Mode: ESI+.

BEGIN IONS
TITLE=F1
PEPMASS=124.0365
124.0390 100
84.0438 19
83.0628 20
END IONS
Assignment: Ion formula probably C4H7NNaO2+. A better scan would help confirm this. It comes off at 7.6 min.

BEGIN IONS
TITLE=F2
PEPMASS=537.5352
537.5397 28 precursor
310.3015 4
300.3084 7
299.3422 3
299.3048 34 C18H39N2O+
283.2810 19
282.2781 100 C18H36NO+
281.2927 25
245.0421 3
175.0323 2
END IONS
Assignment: [M+H]+ of C34H68N2O2; a weak lead is N-[2-(hexadecanoylamino)ethyl]hexadecanamide, CCCCCCCCCCCCCCCC(=O)NCCNC(=O)CCCCCCCCCCCCCCC or something close to it. A better scan would help confirm this. It comes off at 7.5 min.
Chance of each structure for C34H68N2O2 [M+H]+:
N-[2-(hexadecanoylamino)ethyl]hexadecanamide, CCCCCCCCCCCCCCCC(=O)NCCNC(=O)CCCCCCCCCCCCCCC: 63%
none of these: 37%

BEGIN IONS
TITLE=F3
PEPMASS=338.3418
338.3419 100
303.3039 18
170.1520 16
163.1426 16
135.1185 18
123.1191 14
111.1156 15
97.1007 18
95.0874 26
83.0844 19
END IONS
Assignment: The ion is C22H44NO+. It comes off at 7.8 min.

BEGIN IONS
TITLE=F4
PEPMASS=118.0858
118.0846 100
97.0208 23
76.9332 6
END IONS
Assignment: Ion formula probably C5H12NO2+. A better scan would help confirm this. It comes off at 6.1 min.

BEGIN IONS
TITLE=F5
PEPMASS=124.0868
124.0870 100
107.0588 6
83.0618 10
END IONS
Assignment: Ion formula probably C6H10N3+. A better scan would help confirm this. It comes off at 8.3 min.

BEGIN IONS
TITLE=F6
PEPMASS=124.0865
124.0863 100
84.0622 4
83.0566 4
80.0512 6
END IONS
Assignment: Ion formula probably C6H10N3+. It comes off at 8.4 min.

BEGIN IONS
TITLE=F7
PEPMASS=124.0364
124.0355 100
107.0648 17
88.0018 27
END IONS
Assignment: Ion formula probably C4H7NNaO2+. A better scan would help confirm this. It comes off at 7.4 min.

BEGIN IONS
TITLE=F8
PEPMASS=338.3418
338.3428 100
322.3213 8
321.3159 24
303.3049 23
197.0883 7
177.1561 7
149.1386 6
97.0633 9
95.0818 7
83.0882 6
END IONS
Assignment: Ion C22H44NO+, likely [M+H]+ of C22H43NO; structure open. It comes off at 7.8 min.

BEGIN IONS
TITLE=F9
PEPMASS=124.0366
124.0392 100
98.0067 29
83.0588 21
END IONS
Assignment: Ion formula probably C4H7NNaO2+. A better scan would help confirm this. It comes off at 7.7 min.

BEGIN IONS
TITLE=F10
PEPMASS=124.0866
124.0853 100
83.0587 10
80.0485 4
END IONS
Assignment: The ion is C6H10N3+. A better scan would help confirm this. It comes off at 8.4 min.

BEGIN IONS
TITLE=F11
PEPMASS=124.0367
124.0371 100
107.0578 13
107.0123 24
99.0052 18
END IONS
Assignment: Ion formula probably C4H7NNaO2+. A better scan would help confirm this. It comes off at 7.6 min.

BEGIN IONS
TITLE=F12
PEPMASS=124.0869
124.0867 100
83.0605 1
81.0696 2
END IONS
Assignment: The ion is C6H10N3+. A better scan would help confirm this. It comes off at 8.3 min.

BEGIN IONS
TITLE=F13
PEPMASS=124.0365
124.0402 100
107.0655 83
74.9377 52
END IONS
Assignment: Ion formula probably C4H7NNaO2+. A better scan would help confirm this. It comes off at 7.4 min.

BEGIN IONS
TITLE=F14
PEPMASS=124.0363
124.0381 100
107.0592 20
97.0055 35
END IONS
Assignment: Ion formula probably C4H7NNaO2+. A better scan would help confirm this. It comes off at 7.7 min.

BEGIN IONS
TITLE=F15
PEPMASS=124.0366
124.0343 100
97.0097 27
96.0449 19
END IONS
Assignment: Ion formula probably C4H7NNaO2+. A better scan would help confirm this. It comes off at 7.7 min.

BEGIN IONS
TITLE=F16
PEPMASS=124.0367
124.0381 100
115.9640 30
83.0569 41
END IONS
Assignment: Ion formula probably C4H7NNaO2+. A better scan would help confirm this. It comes off at 7.9 min.

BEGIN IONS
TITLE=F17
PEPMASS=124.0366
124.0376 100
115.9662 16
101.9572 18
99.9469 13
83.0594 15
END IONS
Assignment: Ion formula probably C4H7NNaO2+. A better scan would help confirm this. It comes off at 7.2 min.

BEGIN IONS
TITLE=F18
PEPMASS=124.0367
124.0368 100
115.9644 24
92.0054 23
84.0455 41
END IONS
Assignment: Ion formula probably C4H7NNaO2+. A better scan would help confirm this. It comes off at 7.5 min.

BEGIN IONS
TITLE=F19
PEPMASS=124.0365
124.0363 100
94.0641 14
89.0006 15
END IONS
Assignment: Ion formula probably C4H7NNaO2+. A better scan would help confirm this. It comes off at 7.4 min.
Chance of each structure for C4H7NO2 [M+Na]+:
2-aminocyclopropane-1-carboxylic acid, NC1CC1C(=O)O: 14%
none of these: 86%

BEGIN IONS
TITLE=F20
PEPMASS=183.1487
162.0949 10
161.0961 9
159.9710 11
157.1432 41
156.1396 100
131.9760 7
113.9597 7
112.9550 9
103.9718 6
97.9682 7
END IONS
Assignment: The ion is C10H19N2O+. A better scan would help confirm this. It comes off at 2.8 min.

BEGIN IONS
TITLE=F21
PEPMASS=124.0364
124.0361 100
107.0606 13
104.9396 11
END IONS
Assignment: Ion formula probably C4H7NNaO2+. A better scan would help confirm this. It comes off at 7.8 min.

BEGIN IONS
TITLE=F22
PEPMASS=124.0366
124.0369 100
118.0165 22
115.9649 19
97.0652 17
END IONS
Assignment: Ion formula probably C4H7NNaO2+. A better scan would help confirm this. It comes off at 8.0 min.

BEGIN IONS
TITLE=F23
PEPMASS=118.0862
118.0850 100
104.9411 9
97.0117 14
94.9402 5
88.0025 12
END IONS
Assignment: The ion is C5H12NO2+. It comes off at 6.5 min.

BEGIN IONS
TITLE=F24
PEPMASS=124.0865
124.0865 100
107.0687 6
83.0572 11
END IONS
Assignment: Ion formula probably C6H10N3+. A better scan would help confirm this. It comes off at 8.2 min.

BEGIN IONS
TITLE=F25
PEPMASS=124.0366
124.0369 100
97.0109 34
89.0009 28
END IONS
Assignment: Ion formula probably C4H7NNaO2+. A better scan would help confirm this. It comes off at 8.0 min.

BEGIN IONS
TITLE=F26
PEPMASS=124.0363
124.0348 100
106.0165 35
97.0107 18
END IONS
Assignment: Ion formula probably C4H7NNaO2+. A better scan would help confirm this. It comes off at 7.2 min.

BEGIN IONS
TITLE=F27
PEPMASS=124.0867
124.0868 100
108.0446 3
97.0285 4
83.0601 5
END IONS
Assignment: The ion is C6H10N3+. It comes off at 8.3 min.

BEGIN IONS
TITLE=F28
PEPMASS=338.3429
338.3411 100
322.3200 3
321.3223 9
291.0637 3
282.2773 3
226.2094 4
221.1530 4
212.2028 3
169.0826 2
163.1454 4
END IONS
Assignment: The ion is C22H44NO+. A better scan would help confirm this. It comes off at 7.8 min.

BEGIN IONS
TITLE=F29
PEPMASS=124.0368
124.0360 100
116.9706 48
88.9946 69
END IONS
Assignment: Ion formula probably C4H7NNaO2+. A better scan would help confirm this. It comes off at 7.3 min.

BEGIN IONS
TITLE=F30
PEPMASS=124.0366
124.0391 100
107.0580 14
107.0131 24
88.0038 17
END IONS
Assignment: Ion formula probably C6H6NO2+. It comes off at 7.3 min.

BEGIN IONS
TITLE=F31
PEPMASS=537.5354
537.5333 19 precursor
477.3389 2
395.2092 2
347.2934 2
299.3051 34 C18H39N2O+
298.0925 2
283.2875 17
282.2802 100 C18H36NO+
281.2960 27 C18H37N2+
224.8943 3
END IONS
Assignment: [M+H]+ of C34H68N2O2; a weak lead is N-[2-(hexadecanoylamino)ethyl]hexadecanamide, CCCCCCCCCCCCCCCC(=O)NCCNC(=O)CCCCCCCCCCCCCCC or something close to it. Likely class: Fatty Acyls. It comes off at 7.5 min.
Chance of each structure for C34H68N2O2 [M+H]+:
N-[2-(hexadecanoylamino)ethyl]hexadecanamide, CCCCCCCCCCCCCCCC(=O)NCCNC(=O)CCCCCCCCCCCCCCC: 66%
none of these: 34%

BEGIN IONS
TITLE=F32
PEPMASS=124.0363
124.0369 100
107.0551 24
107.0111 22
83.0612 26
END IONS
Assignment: Ion formula probably C4H7NNaO2+. A better scan would help confirm this. It comes off at 7.9 min.

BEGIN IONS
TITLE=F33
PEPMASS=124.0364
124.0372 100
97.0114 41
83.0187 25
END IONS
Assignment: Ion formula probably C4H7NNaO2+. A better scan would help confirm this. It comes off at 6.8 min.

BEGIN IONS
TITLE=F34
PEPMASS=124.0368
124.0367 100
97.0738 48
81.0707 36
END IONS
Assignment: Ion formula probably C4H7NNaO2+. A better scan would help confirm this. It comes off at 8.0 min.

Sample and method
Sample metadata: blank or medium control
